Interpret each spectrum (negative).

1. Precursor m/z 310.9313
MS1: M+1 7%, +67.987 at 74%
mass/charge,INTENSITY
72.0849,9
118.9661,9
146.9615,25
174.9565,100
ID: Likely inorganic or metal-containing ion. Confidence 0.80. Retention 2020 s. CE 37.

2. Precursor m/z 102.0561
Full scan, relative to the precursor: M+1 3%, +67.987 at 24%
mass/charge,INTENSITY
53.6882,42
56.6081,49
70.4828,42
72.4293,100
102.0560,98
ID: Ion formula C4H8NO2-; adduct and structure open. A better scan would help confirm this. Some main peaks are unassigned, so the spectrum may be mixed. Retention 2034 s. CE 37.

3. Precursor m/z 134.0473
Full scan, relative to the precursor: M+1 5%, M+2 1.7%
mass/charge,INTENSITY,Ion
52.3864,3,
71.2027,4,
92.0255,4,C4H2N3-
95.4542,4,
107.0365,28,C4H3N4-
115.7562,4,
134.0474,100,C5H4N5- (precursor)
ID: Best structure, with high confidence: Adenine, Nc1nc[nH]c2ncnc1-2 (C5H5N5, [M-H]-). Confidence 0.95. Retention 2032 s. CE 37.
Possible structures for C5H5N5 [M-H]- (probability): Adenine, Nc1nc[nH]c2ncnc1-2 (0.95) | none of these (0.05)

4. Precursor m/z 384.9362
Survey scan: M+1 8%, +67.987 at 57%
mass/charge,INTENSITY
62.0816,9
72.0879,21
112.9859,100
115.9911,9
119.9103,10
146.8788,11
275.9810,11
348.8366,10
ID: Likely inorganic or metal-containing ion. Confidence 0.65. Retention 2018 s. CE 37.

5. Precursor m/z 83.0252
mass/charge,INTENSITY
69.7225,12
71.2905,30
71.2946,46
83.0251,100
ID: Ion formula C3H3N2O-; adduct and structure open. A better scan would help confirm this. Retention 2025 s. CE 37.

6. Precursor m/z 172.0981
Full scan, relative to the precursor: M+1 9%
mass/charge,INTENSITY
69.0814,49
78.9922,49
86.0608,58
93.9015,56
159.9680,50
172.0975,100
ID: C8H14NO3-; most likely C8H15NO3 as [M-H]-. No structure assigned. Some main peaks are unassigned, so the spectrum may be mixed. Retention 2019 s. CE 37.

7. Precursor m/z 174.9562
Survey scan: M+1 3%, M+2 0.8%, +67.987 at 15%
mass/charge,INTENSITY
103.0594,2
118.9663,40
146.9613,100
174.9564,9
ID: Likely inorganic or metal-containing ion. Confidence 0.80. Retention 2026 s. CE 37.

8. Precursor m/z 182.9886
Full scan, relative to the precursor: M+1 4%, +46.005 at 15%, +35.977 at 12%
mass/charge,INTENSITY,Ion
50.3920,5,
56.3302,5,
68.9958,82,CF3-
72.5569,6,
112.9856,100,C2F3O2-
ID: Ion formula C3HF6O2-; adduct and structure open. A better scan would help confirm this. Confidence 0.94. Retention 2022 s. CE 37.

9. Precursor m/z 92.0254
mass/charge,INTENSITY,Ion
54.3024,15,
59.2674,14,
65.0146,100,C3HN2-
75.0185,14,
92.0255,82,C4H2N3- (precursor)
ID: Best ion formula, uncertain: C4H2N3-. May be an in-source fragment. Confidence 0.84. Retention 2024 s. CE 37.

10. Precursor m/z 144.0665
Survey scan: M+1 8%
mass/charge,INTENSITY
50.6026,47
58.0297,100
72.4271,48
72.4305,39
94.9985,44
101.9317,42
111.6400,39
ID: C6H10NO3-; most likely C6H11NO3 as [M-H]-. No structure assigned. Some main peaks are unassigned, so the spectrum may be mixed. Retention 2021 s. CE 37.

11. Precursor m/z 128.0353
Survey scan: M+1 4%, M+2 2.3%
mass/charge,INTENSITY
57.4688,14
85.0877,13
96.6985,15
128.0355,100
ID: Best ion formula, uncertain: C5H6NO3-. A better scan would help confirm this. Retention 2030 s. CE 37.

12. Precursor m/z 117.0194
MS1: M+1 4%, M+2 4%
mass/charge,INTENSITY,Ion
57.6620,12,
57.8743,14,
58.1858,11,
73.0296,100,C3H5O2-
98.0057,11,
117.0202,29,C4H5O4- (precursor)
ID: C4H5O4-; most likely C4H6O4 as [M-H]-. No structure assigned. A better scan would help confirm this. Confidence 0.92. Retention 2022 s. CE 37.

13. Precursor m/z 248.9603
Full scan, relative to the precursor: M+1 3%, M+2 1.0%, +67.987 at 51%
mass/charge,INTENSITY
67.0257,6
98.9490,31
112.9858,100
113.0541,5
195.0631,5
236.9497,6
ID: Likely inorganic or metal-containing ion. Confidence 0.65. Retention 2024 s. CE 37.

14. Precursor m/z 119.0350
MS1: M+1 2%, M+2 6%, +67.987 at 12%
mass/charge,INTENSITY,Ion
72.4097,85,
72.9931,100,C2HO3-
75.0089,88,C2H3O3-
119.0358,75,C4H7O4- (precursor)
ID: Ion formula C4H7O4-; adduct and structure open. Confidence 1.00. Retention 2033 s. CE 37.

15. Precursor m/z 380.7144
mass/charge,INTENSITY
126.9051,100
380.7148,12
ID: Likely inorganic or metal-containing ion. Confidence 0.65. Retention 2028 s. CE 37.

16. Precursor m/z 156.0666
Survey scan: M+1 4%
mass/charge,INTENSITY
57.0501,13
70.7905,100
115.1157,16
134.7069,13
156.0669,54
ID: Best ion formula, uncertain: C7H10NO3-. Another ion of the same compound would help confirm this. Some main peaks are unassigned, so the spectrum may be mixed. Retention 2028 s. CE 37.

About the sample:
Organism: Mus musculus
Acquired on: Thermo Q Exactive Plus Orbitrap
Treatment: 5 mM glutamine resupply after glutamine-free medium
Material: primary hepatocytes
Time: 60 min after glutamine
Genotype: wild type
Sample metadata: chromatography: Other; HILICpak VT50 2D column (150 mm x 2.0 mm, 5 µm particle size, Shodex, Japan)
Study: GLS2KO vs WT mouse hepatocytes
